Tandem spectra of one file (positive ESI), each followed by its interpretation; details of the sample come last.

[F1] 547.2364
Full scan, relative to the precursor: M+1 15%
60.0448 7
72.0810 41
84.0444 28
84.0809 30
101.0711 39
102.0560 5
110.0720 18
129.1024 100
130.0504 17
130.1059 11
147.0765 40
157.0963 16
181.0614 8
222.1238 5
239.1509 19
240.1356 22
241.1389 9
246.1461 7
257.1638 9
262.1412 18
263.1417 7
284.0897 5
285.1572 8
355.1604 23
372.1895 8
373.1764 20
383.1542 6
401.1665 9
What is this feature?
Ion C21H35N6O11+, likely [M+H]+ of C21H34N6O11; structure open. This scan alone may not settle the call. Confidence 0.88. It comes off at 179 s. Energy setting: 32.
Candidates for C21H34N6O11 [M+H]+, with the chance of each: CC(C)C(NC(=O)CNC(=O)C(CC(=O)O)NC(=O)C(N)CCC(=O)O)C(=O)NC(CCC(N)=O)C(=O)O (in silico) (0.11); none of these (0.89)
Peak assignments: 401.1665 = C16H25N4O8+; 383.1542 = C15H27O11+; 240.1356 = C13H20O4+•; 239.1509 = C11H19N4O2+; 222.1238 = C11H16N3O2+; 181.0614 = C8H9N2O3+; 147.0765 = C5H11N2O3+; 130.0504 = C5H8NO3+; 129.1024 = C6H13N2O+; 110.0720 = C5H8N3+; 102.0560 = C4H8NO2+; 101.0711 = C4H9N2O+; 84.0809 = C5H10N+; 84.0444 = C4H6NO+; 72.0810 = C4H10N+; 60.0448 = C2H6NO+

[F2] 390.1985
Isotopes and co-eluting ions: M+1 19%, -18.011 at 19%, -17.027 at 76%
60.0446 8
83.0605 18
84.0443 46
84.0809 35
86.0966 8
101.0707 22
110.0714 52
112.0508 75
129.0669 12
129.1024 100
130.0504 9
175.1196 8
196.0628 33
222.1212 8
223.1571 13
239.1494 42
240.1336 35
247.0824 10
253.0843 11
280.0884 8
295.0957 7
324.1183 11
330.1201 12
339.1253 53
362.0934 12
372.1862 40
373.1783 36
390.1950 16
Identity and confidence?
Ion formula probably C15H28N5O7+. Confidence 0.60. It comes off at 168 s. Energy setting: 32.
Candidates for C15H27N5O7 [M+H]+, with the chance of each: Lys-Gln-Asp, NCCCCC(N)C(=O)NC(CCC(N)=O)C(=O)NC(CC(=O)O)C(=O)O (0.08); Gln-Lys-Asp, NCCCCC(NC(=O)C(N)CCC(N)=O)C(=O)NC(CC(=O)O)C(=O)O (0.07); Glu-Lys-Asn, NCCCCC(NC(=O)C(N)CCC(=O)O)C(=O)NC(CC(N)=O)C(=O)O (0.06); none of these (0.79)
Peak assignments: 390.1950 = C15H28N5O7+ (precursor); 280.0884 = C7H14N5O7+; 247.0824 = C10H15O7+; 240.1336 = C11H18N3O3+; 239.1494 = C10H23O6+; 223.1571 = C13H21NO2+•; 196.0628 = C10H6N5+; 175.1196 = C6H15N4O2+; 130.0504 = C5H8NO3+; 129.1024 = C6H13N2O+; 129.0669 = C5H9N2O2+; 112.0508 = C4H6N3O+; 110.0714 = C5H8N3+; 101.0707 = C4H9N2O+; 86.0966 = C5H12N+; 84.0809 = C5H10N+; 84.0443 = C4H6NO+; 83.0605 = C4H7N2+; 60.0446 = C2H6NO+

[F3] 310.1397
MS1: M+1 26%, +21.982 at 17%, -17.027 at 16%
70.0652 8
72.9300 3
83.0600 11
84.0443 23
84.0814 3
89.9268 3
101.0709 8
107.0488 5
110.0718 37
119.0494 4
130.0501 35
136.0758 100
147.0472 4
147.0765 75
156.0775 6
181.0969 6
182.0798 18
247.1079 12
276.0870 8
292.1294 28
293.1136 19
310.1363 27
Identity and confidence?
Likely tyrosylglutamine, NC(=O)CCC(NC(=O)C(N)Cc1ccc(O)cc1)C(=O)O or a close isomer (C14H19N3O5, [M+H]+). Confidence 0.74. It comes off at 175 s. Energy setting: 32.
Candidates for C14H19N3O5 [M+H]+, with the chance of each: tyrosylglutamine, NC(=O)CCC(NC(=O)C(N)Cc1ccc(O)cc1)C(=O)O (0.74); none of these (0.26)
Peak assignments: 293.1136 = C14H17N2O5+ (loss of NH3); 292.1294 = C14H18N3O4+ (loss of H2O); 247.1079 = C13H15N2O3+ (loss of CH5NO2); 181.0969 = C9H13N2O2+; 156.0775 = C6H10N3O2+; 147.0765 = C5H11N2O3+; 136.0758 = C8H10NO+; 130.0501 = C5H8NO3+; 110.0718 = C5H8N3+; 107.0488 = C7H7O+; 101.0709 = C4H9N2O+; 84.0443 = C4H6NO+; 83.0600 = C4H7N2+; 70.0652 = C4H8N+

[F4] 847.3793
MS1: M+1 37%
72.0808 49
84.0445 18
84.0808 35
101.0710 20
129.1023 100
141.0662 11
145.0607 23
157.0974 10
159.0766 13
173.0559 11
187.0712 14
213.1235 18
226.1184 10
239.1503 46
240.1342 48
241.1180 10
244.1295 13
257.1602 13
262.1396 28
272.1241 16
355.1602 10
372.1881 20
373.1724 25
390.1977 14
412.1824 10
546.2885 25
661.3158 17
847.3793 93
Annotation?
Ion C33H55N10O16+, likely [M+H]+ of C33H54N10O16; structure open. Likely class: Carboxylic acids and derivatives. Confidence 0.85. It comes off at 174 s. Energy setting: 32.
Peak assignments: 847.3793 = C33H55N10O16+ (precursor); 272.1241 = C11H18N3O5+; 262.1396 = C10H20N3O5+; 257.1602 = C11H21N4O3+; 244.1295 = C10H18N3O4+; 241.1180 = C11H17N2O4+; 240.1342 = C11H18N3O3+; 239.1503 = C11H19N4O2+; 226.1184 = C10H16N3O3+; 213.1235 = C10H17N2O3+; 187.0712 = C7H11N2O4+; 173.0559 = C6H9N2O4+; 159.0766 = C6H11N2O3+; 157.0974 = C7H13N2O2+; 145.0607 = C5H9N2O3+; 141.0662 = C6H9N2O2+; 129.1023 = C6H13N2O+; 101.0710 = C4H9N2O+; 84.0808 = C5H10N+; 84.0445 = C4H6NO+; 72.0808 = C4H10N+

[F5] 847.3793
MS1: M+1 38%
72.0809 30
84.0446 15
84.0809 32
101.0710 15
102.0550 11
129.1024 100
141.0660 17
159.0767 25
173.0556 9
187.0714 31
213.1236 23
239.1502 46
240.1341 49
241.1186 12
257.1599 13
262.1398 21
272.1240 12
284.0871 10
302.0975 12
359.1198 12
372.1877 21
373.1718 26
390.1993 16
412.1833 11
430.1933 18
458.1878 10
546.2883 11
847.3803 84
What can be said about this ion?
Ion C33H55N10O16+, likely [M+H]+ of C33H54N10O16; structure open. Confidence 0.84. It comes off at 180 s. Energy setting: 32.
Peak assignments: 847.3803 = C33H55N10O16+ (precursor); 284.0871 = C11H14N3O6+; 272.1240 = C11H18N3O5+; 262.1398 = C10H20N3O5+; 257.1599 = C9H19N7O2+•; 241.1186 = C11H17N2O4+; 240.1341 = C11H18N3O3+; 239.1502 = C11H19N4O2+; 213.1236 = C10H17N2O3+; 187.0714 = C7H11N2O4+; 173.0556 = C6H9N2O4+; 159.0767 = C6H11N2O3+; 141.0660 = C6H9N2O2+; 129.1024 = C6H13N2O+; 102.0550 = C4H8NO2+; 101.0710 = C4H9N2O+; 84.0809 = C5H10N+; 84.0446 = C4H6NO+; 72.0809 = C4H10N+

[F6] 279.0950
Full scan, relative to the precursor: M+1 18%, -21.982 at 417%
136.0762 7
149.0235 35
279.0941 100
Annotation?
Ion C11H16N2NaO5+, likely [M+Na]+ of C11H16N2O5; structure open. This scan alone may not settle the call. Confidence 0.92. It comes off at 173 s. Energy setting: 32.
Candidates for C11H16N2O5 [M+Na]+, with the chance of each: 1-(beta-Ribofuranosyl)-1,4-dihydronicotinamide, NC(=O)C1=CN(C2OC(CO)C(O)C2O)C=CC1 (0.31); O=C(NC1OC(CO)C(O)C1O)C1C=NC=CC1 (0.14); NC(=O)C1(C2OC(CO)C(O)C2O)C=CC=CN1 (0.10); none of these (0.45)
Peak assignments: 279.0941 = C11H16N2NaO5+ (precursor); 149.0235 = C8H5O3+; 136.0762 = C8H10NO+

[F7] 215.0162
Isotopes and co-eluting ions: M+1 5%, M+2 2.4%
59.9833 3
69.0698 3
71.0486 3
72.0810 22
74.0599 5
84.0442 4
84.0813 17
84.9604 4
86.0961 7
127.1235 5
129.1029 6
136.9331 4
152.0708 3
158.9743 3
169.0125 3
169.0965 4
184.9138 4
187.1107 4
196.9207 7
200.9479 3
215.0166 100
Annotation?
No confident match or formula. It comes off at 173 s. Energy setting: 32.

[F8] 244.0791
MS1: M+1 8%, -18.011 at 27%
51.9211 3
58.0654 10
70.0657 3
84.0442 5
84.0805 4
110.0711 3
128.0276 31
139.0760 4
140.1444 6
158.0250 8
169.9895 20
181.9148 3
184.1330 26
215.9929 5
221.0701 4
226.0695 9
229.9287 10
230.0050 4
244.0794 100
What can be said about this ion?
Ion formula C8H15NNaO6+; adduct and structure open. This scan alone may not settle the call. It comes off at 173 s. Energy setting: 32.

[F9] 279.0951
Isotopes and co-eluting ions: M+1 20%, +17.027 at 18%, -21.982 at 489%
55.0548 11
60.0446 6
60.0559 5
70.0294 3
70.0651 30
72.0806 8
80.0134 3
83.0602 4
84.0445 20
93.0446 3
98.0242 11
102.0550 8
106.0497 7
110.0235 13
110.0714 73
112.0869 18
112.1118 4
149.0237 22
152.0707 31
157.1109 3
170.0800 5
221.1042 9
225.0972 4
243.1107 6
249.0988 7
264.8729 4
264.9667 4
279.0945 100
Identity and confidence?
Ion formula C11H16N2NaO5+; adduct and structure open. This scan alone may not settle the call. Confidence 0.91. It comes off at 169 s. Energy setting: 32.
Candidates for C11H16N2O5 [M+Na]+, with the chance of each: 1-(beta-Ribofuranosyl)-1,4-dihydronicotinamide, NC(=O)C1=CN(C2OC(CO)C(O)C2O)C=CC1 (0.33); O=C(NC1OC(CO)C(O)C1O)C1C=CC=NC1 (0.09); C=C1NC(=O)C(C)=CN1C1OC(CO)C(O)C1O (0.06); none of these (0.52)
Peak assignments: 279.0945 = C11H16N2NaO5+ (precursor); 152.0707 = C8H10NO2+; 149.0237 = C8H5O3+; 112.1118 = C7H14N+; 110.0235 = C5H4NO2+; 106.0497 = C3H8NO3+; 102.0550 = C4H8NO2+; 98.0242 = C4H4NO2+; 84.0445 = C4H6NO+; 83.0602 = C4H7N2+; 80.0134 = C4H2NO+; 72.0806 = C4H10N+; 70.0651 = C4H8N+; 70.0294 = C3H4NO+; 60.0446 = C2H6NO+; 55.0548 = C4H7+

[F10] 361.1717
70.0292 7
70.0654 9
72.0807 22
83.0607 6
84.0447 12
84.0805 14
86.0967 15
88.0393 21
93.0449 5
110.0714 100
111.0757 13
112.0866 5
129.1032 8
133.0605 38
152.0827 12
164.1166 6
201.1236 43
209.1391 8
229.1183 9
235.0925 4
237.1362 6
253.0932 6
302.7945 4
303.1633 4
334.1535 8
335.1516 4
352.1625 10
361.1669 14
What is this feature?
Tentatively Asn-Leu-Asp, CC(C)CC(NC(=O)C(N)CC(N)=O)C(=O)NC(CC(=O)O)C(=O)O or a related isomer (C14H24N4O7, [M+H]+). Confidence 0.50. The spectrum may be mixed. It comes off at 170 s. Energy setting: 32.
Peak assignments: 229.1183 = C10H17N2O4+; 201.1236 = C9H17N2O3+; 152.0827 = C7H10N3O+; 133.0605 = C4H9N2O3+; 129.1032 = C6H13N2O+; 112.0866 = C5H10N3+; 110.0714 = C5H8N3+; 93.0449 = C5H5N2+; 88.0393 = C3H6NO2+; 86.0967 = C5H12N+; 84.0805 = C5H10N+; 84.0447 = C4H6NO+; 83.0607 = C4H7N2+; 72.0807 = C4H10N+; 70.0654 = C4H8N+; 70.0292 = C3H4NO+

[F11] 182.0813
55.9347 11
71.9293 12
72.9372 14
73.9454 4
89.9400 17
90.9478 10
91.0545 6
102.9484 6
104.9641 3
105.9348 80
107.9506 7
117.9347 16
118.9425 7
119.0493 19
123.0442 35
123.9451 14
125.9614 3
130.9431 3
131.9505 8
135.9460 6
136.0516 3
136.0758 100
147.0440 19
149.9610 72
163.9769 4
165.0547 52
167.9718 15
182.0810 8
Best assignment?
C9H11NO3, seen as [M+H]+; assigned to Tyrosine, NC(Cc1ccc(O)cc1)C(=O)O. Some main peaks are unassigned, so the spectrum may be mixed. The spectrum may be mixed. It comes off at 172 s. Energy setting: 32.

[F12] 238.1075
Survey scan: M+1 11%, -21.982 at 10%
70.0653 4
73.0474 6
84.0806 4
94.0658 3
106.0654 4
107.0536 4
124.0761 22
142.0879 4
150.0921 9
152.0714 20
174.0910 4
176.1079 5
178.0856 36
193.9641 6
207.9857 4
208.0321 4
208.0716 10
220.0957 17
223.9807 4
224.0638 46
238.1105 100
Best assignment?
Neutral losses: C2H4O2 to 178.0856. Low-mass fragments fit 124.0761 C7H10NO+, 106.0654 C7H8N+, 84.0806 C5H10N+, 70.0653 C4H8N+. It comes off at 168 s. Energy setting: 32.

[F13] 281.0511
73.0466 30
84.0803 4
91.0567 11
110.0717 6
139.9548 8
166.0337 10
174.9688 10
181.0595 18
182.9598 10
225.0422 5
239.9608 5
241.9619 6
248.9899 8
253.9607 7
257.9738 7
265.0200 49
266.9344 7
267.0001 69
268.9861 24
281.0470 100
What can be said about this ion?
Reads as siloxane background ion. Confidence 0.95. It comes off at 180 s. Energy setting: 32.

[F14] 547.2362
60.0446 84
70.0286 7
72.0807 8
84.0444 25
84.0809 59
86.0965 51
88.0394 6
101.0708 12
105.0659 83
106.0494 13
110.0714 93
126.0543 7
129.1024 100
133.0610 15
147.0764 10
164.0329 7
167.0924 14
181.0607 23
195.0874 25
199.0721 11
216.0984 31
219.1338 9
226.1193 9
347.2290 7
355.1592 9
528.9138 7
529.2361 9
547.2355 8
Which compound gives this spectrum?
Ion C21H35N6O11+, likely [M+H]+ of C21H34N6O11; structure open. This scan alone may not settle the call. Confidence 0.88. The spectrum may be mixed. It comes off at 172 s. Energy setting: 32.
Candidates for C21H34N6O11 [M+H]+, with the chance of each: CC(C)C(NC(=O)CNC(=O)C(CC(=O)O)NC(=O)C(N)CCC(=O)O)C(=O)NC(CCC(N)=O)C(=O)O (in silico) (0.11); none of these (0.89)
Peak assignments: 547.2355 = C21H35N6O11+ (precursor); 355.1592 = C14H27O10+; 347.2290 = C15H31N4O5+; 226.1193 = C10H16N3O3+; 219.1338 = C9H19N2O4+; 216.0984 = C8H14N3O4+; 181.0607 = C8H9N2O3+; 147.0764 = C5H11N2O3+; 133.0610 = C4H9N2O3+; 129.1024 = C6H13N2O+; 126.0543 = C6H8NO2+; 110.0714 = C5H8N3+; 106.0494 = C3H8NO3+; 105.0659 = C3H9N2O2+; 101.0708 = C4H9N2O+; 88.0394 = C3H6NO2+; 86.0965 = C5H12N+; 84.0809 = C5H10N+; 84.0444 = C4H6NO+; 72.0807 = C4H10N+; 70.0286 = C3H4NO+; 60.0446 = C2H6NO+

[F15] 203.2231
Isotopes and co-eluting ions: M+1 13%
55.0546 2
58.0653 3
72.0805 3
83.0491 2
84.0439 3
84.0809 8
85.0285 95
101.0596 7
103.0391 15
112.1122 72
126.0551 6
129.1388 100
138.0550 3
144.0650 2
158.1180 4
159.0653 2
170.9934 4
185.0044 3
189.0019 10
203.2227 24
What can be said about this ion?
C10H26N4, seen as [M+H]+; assigned to Spermine, NCCCNCCCCNCCCN. Some main peaks are unassigned, so the spectrum may be mixed. It comes off at 174 s. Energy setting: 32.

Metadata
Organism or sample type: Homo sapiens
Mass spectrometer: Thermo Q Exactive HF-X Orbitrap
Study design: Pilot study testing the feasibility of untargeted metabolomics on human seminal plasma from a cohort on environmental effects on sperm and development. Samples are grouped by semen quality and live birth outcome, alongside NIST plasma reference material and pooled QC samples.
Birth outcome: Not-live birth
Material: seminal plasma
Clinical group: normal semen quality
Sample metadata: seminal quality: NSQ
Data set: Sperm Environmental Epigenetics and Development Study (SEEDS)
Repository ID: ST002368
